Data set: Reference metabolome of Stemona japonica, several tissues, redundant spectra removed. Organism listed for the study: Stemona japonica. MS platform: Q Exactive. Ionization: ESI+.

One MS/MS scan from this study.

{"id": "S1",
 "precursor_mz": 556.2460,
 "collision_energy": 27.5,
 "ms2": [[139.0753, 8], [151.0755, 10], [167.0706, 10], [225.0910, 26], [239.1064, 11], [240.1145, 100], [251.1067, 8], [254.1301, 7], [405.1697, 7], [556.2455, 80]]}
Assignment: By mass alone: 167.0706 C9H11O3+. Tentative formulas, best first: C30H39NO7P+ 0.36.
